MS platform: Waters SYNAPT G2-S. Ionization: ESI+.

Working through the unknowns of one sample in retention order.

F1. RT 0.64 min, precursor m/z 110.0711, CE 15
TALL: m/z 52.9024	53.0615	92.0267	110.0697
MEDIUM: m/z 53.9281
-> Tentative composition C5H8N3+. A better scan would help confirm this. Some main peaks are unassigned, so the spectrum may be mixed.

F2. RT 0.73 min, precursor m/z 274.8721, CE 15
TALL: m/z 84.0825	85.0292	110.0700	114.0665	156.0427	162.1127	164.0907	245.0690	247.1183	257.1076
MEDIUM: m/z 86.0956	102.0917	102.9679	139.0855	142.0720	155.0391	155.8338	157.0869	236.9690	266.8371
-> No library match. No confident formula.

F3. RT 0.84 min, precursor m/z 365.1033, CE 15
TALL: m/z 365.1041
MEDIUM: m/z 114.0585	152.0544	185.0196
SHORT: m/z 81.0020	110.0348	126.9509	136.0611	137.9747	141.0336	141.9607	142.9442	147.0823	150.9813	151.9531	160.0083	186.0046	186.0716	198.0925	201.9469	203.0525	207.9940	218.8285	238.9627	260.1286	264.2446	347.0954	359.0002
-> Tentative composition C12H22NaO11+. A better scan would help confirm this.

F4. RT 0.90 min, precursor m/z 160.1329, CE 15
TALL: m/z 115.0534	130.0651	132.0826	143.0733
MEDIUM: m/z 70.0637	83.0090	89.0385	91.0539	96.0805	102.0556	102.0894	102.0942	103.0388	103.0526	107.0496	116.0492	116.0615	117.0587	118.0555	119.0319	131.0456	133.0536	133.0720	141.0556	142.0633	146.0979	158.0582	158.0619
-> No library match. No confident formula.

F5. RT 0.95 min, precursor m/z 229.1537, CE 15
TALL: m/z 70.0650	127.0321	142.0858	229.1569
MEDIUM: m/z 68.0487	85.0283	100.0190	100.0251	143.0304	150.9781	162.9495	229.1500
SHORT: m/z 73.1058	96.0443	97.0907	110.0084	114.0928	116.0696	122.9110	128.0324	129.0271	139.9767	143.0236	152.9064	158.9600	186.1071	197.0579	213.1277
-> Tentative composition C11H21N2O3+. This spectrum alone may not be enough to confirm it. Estimated probability 0.73.
Annotated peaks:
  68.0487 = C4H6N+
  70.0650 = C4H8N+
  85.0283 = C4H5O2+
  96.0443 = C5H6NO+
  116.0696 = C5H10NO2+
  142.0858 = C7H12NO2+
  229.1569 = C11H21N2O3+ precursor

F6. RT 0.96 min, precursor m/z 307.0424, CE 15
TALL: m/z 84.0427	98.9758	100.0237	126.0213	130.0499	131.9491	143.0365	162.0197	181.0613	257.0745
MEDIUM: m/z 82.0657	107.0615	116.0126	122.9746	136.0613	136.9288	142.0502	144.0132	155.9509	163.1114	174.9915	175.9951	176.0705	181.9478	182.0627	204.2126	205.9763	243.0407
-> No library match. No confident formula.

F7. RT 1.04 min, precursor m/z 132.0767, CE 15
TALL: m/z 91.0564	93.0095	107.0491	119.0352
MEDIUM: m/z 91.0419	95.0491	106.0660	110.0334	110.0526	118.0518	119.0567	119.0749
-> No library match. No confident formula.

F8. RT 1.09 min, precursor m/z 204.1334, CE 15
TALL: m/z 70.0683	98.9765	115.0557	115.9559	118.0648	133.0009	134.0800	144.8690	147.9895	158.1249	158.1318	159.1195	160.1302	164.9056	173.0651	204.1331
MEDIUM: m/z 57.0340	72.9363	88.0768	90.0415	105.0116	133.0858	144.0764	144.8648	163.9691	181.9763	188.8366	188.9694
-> Tentative composition C8H18N3O3+. This spectrum alone may not be enough to confirm it. Some main peaks are unassigned, so the spectrum may be mixed.
